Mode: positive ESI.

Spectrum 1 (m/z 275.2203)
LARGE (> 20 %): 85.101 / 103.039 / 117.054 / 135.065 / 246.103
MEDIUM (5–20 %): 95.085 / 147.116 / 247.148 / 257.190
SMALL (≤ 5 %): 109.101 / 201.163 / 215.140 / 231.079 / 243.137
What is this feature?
Low-mass fragments fit 117.054 C5H9O3+, 103.039 C4H7O3+, 85.101 C6H13+. It comes off at 10.7 min.

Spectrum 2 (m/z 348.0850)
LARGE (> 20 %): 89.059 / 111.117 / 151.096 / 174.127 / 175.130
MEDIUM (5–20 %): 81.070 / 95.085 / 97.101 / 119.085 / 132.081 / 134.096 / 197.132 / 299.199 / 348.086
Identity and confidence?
Low-mass fragments fit 134.096 C9H12N+, 132.081 C9H10N+, 119.085 C9H11+, 111.117 C8H15+, 97.101 C7H13+, 95.085 C7H11+, 89.059 C4H9O2+, 81.070 C6H9+. Commonly read as 89.059 (polyethylene glycol unit), though other structures fit. It comes off at 10.7 min.

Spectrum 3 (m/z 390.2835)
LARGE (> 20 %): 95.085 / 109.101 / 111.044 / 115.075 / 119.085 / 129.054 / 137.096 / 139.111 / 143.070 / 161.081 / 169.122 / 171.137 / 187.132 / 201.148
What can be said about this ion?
Low-mass fragments fit 171.137 C10H19O2+, 169.122 C10H17O2+, 143.070 C7H11O3+, 139.111 C9H15O+, 137.096 C9H13O+, 129.054 C6H9O3+, 119.085 C9H11+, 115.075 C6H11O2+, 111.044 C6H7O2+, 109.101 C8H13+, 95.085 C7H11+. It comes off at 10.8 min.

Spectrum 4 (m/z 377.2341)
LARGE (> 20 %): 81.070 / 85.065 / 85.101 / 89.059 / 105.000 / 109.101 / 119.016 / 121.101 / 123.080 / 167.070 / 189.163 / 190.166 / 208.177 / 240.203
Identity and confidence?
Low-mass fragments fit 123.080 C8H11O+, 121.101 C9H13+, 109.101 C8H13+, 89.059 C4H9O2+, 85.101 C6H13+, 85.065 C5H9O+, 81.070 C6H9+. Commonly read as 89.059 (polyethylene glycol unit), though other structures fit. It comes off at 10.8 min.

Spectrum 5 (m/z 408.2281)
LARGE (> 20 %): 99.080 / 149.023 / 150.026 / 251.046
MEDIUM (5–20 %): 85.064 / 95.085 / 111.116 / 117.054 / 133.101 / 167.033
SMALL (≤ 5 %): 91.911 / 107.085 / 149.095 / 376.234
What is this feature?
Low-mass fragments fit 133.101 C10H13+, 117.054 C5H9O3+, 111.116 C8H15+, 99.080 C6H11O+, 95.085 C7H11+, 85.064 C5H9O+. It comes off at 10.9 min.

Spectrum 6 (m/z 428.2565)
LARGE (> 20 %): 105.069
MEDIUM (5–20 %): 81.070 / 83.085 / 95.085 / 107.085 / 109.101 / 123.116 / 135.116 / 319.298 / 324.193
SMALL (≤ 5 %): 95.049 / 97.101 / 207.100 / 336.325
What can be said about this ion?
Low-mass fragments fit 135.116 C10H15+, 123.116 C9H15+, 109.101 C8H13+, 107.085 C8H11+, 105.069 C8H9+, 95.085 C7H11+, 83.085 C6H11+, 81.070 C6H9+. It comes off at 11.0 min.

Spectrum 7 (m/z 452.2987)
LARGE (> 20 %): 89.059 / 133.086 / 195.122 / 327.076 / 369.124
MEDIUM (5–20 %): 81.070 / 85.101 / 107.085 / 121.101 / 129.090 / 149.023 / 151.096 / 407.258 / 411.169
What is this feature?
Low-mass fragments fit 133.086 C6H13O3+, 129.090 C7H13O2+, 121.101 C9H13+, 107.085 C8H11+, 89.059 C4H9O2+, 85.101 C6H13+, 81.070 C6H9+. Commonly read as 133.086 (polyethylene glycol unit), 89.059 (polyethylene glycol unit), though other structures fit. It comes off at 11.0 min.

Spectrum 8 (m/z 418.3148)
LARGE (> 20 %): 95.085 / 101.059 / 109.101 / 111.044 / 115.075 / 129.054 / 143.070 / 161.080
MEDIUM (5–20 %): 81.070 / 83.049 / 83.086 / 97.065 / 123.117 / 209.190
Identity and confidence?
Low-mass fragments fit 161.080 C7H13O4+, 143.070 C7H11O3+, 129.054 C6H9O3+, 123.117 C9H15+, 115.075 C6H11O2+, 111.044 C6H7O2+, 109.101 C8H13+, 101.059 C5H9O2+, 97.065 C6H9O+, 95.085 C7H11+, 83.086 C6H11+, 83.049 C5H7O+, 81.070 C6H9+. It comes off at 11.1 min.

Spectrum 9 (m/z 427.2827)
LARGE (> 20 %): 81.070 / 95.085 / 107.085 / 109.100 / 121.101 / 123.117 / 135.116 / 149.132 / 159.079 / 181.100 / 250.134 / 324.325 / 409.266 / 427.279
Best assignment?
Low-mass fragments fit 149.132 C11H17+, 135.116 C10H15+, 123.117 C9H15+, 121.101 C9H13+, 109.100 C8H13+, 107.085 C8H11+, 95.085 C7H11+, 81.070 C6H9+. It comes off at 11.1 min.

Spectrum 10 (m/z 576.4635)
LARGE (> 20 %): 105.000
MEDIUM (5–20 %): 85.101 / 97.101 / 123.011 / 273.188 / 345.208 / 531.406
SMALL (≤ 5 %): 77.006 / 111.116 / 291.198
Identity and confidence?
Low-mass fragments fit 97.101 C7H13+, 85.101 C6H13+. It comes off at 11.2 min.

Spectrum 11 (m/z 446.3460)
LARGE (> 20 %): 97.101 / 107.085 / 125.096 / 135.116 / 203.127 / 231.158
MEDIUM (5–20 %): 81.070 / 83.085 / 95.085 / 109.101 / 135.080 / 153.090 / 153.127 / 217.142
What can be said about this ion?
Low-mass fragments fit 153.127 C10H17O+, 135.116 C10H15+, 125.096 C8H13O+, 109.101 C8H13+, 107.085 C8H11+, 97.101 C7H13+, 95.085 C7H11+, 83.085 C6H11+, 81.070 C6H9+. It comes off at 11.3 min.

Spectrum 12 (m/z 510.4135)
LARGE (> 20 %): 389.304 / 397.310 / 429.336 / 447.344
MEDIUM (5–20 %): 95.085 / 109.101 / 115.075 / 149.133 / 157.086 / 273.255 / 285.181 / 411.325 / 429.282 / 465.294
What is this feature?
Low-mass fragments fit 157.086 C8H13O3+, 149.133 C11H17+, 109.101 C8H13+, 95.085 C7H11+. It comes off at 11.4 min.

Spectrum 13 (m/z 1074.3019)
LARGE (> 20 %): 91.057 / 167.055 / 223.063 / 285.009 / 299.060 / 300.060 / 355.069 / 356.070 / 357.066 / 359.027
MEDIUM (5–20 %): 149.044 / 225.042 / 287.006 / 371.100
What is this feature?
Likely siloxane background ion. (p = 0.95). It comes off at 11.5 min.

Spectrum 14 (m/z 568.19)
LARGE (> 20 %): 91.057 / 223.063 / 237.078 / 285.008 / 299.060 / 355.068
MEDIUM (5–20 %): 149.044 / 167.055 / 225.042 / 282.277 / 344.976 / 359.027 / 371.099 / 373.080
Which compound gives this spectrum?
Likely siloxane background ion. (p = 0.95). It comes off at 11.8 min.

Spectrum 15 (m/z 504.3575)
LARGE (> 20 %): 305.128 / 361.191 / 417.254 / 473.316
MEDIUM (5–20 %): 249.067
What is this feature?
No annotation. It comes off at 11.9 min.

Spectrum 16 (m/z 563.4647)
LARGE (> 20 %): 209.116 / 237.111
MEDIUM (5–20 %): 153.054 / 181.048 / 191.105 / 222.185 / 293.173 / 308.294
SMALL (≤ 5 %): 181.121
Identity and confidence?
Low-mass fragments fit 153.054 C8H9O3+. It comes off at 12.0 min.

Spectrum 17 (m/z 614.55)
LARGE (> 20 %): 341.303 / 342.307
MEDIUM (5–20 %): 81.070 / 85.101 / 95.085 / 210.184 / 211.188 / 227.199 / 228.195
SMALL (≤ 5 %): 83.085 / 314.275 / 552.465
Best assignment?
Low-mass fragments fit 95.085 C7H11+, 85.101 C6H13+, 81.070 C6H9+. It comes off at 12.2 min.

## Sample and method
Source given for the study: environmental samples
Instrument: Q Exactive
Study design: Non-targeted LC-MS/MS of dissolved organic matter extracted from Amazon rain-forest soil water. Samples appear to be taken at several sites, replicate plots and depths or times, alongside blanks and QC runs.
Material: soil dissolved organic matter
Method: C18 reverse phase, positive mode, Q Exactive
Setting: Amazon rain-forest soil
Extract: solid phase extraction (PPL), methanol
Title: Soil DOM
